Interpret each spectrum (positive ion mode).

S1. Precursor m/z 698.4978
(59.0613 303), (91.0552 26), (91.9294 121), (119.0861 1000) C9H11+, (120.0895 24), (163.9134 23), (468.6961 27), (547.3964 24), (638.9978 26), (681.4698 38)
ID: Best ion formula, uncertain: C42H68NO7+. A better scan would help confirm this. Observed at 695 s.
Candidates for C42H64O7 [M+NH4]+, with the chance of each: 21% CCCCCCCCCCCCCCCCCC(=O)OCC(O)C1OC(c2ccc(C)c(C)c2)OC2COC(c3ccc(C)c(C)c3)OC21; 79% other

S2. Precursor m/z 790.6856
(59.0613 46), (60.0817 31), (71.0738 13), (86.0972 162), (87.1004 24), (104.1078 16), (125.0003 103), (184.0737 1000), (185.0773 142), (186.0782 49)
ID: Likely the lipid SM 40:0;O2 (C45H93N2O6P, [M+H]+). The selected precursor is its M+1 isotope peak. Observed at 858 s.

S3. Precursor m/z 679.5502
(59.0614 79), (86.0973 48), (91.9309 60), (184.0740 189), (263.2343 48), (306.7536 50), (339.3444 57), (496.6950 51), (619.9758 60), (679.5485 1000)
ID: Small ions: 86.0973 C5H12N+, 59.0614 C2H7N2+. Observed at 695 s.

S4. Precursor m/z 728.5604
(59.0613 1000), (69.0707 308) C5H9+, (81.0706 305) C6H9+, (88.1127 397) C5H14N+, (95.0862 298) C7H11+, (184.0738 835), (337.2742 376) C21H37O3+, (339.2899 927) C21H39O3+, (390.2780 317) C20H41NO4P+, (427.2531 601)
ID: The ion is C41H79NO7P+. Class: Glycerophospholipids. Observed at 804 s.

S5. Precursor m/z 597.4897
(67.0552 579) C5H7+, (69.0708 265) C5H9+, (79.0550 302) C6H7+, (81.0706 628) C6H9+, (88.1128 757), (93.0706 275) C7H9+, (95.0862 556) C7H11+, (107.0857 245) C8H11+, (109.1018 256) C8H13+, (597.4897 1000) C39H65O4+ (precursor)
ID: Best ion formula, uncertain: C39H65O4+. This ion alone may not settle the call. Observed at 765 s.

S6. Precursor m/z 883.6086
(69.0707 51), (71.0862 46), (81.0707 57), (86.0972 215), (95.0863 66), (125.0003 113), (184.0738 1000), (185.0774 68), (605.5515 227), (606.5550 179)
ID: Small ions: 95.0863 C7H11+, 86.0972 C5H12N+, 81.0707 C6H9+, 69.0707 C5H9+. Observed at 761 s.

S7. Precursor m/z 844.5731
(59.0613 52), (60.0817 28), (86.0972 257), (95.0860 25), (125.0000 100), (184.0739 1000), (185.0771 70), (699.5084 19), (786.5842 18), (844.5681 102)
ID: Small ions: 86.0972 C5H12N+, 59.0613 C2H7N2+. Observed at 713 s.

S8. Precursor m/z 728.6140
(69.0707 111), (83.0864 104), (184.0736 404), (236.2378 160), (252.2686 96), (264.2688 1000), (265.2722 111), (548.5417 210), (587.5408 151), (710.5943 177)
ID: Small ions: 83.0864 C6H11+, 69.0707 C5H9+. Observed at 783 s.

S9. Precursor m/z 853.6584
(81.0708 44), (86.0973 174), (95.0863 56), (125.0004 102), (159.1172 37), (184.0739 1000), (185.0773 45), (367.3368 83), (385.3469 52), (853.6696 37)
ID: Small ions: 95.0863 C7H11+, 86.0973 C5H12N+. Observed at 851 s.

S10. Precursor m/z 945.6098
(71.0736 20), (86.0972 210) C5H12N+, (91.9295 22), (125.0002 123), (184.0738 1000), (185.0774 24), (874.5624 15), (908.6102 21), (909.6127 19), (910.5727 19)
ID: Best ion formula, uncertain: C48H90N4O10PS+. Observed at 730 s.

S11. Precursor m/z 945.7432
(71.0865 103) C5H11+, (85.1019 46) C6H13+, (86.0972 197) C5H12N+, (89.0606 47), (91.9315 80), (125.0006 96) C2H6O4P+, (184.0739 951), (311.2951 1000) C20H39O2+, (312.2985 312), (945.7466 287) C56H102N2O7P+ (precursor)
ID: Best ion formula, uncertain: C56H102N2O7P+. Observed at 758 s.

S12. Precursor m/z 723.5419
(86.0973 317) C5H12N+, (88.1128 388) C5H14N+, (125.0002 62), (146.9823 149), (184.0739 1000), (185.0779 221), (540.4736 228), (541.4770 65), (664.4584 63), (723.5406 261) C39H77N2NaO6P+ (precursor)
ID: Best ion formula, uncertain: C39H77N2NaO6P+. Observed at 671 s.

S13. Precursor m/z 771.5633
(60.0817 34), (71.0738 13), (86.0972 173) C5H12N+, (87.1005 13), (104.1077 14), (125.0003 101) C2H6O4P+, (184.0738 1000), (185.0775 89), (186.0783 16), (771.5704 37) C42H80N2O8P+ (precursor)
ID: Best ion formula, uncertain: C42H80N2O8P+. Observed at 742 s.

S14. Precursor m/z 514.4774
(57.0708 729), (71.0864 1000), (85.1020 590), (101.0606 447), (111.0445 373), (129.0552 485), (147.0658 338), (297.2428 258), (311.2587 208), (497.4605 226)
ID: Small ions: 85.1020 C6H13+, 71.0864 C5H11+, 57.0708 C4H9+. Observed at 734 s.

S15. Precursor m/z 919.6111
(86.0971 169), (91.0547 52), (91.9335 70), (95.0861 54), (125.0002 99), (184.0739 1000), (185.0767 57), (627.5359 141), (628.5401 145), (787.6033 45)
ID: Small ions: 95.0861 C7H11+, 91.0547 C7H7+, 86.0971 C5H12N+. Observed at 787 s.

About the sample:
Sample origin: Homo sapiens
Acquired on: Q-Exactive
Preparation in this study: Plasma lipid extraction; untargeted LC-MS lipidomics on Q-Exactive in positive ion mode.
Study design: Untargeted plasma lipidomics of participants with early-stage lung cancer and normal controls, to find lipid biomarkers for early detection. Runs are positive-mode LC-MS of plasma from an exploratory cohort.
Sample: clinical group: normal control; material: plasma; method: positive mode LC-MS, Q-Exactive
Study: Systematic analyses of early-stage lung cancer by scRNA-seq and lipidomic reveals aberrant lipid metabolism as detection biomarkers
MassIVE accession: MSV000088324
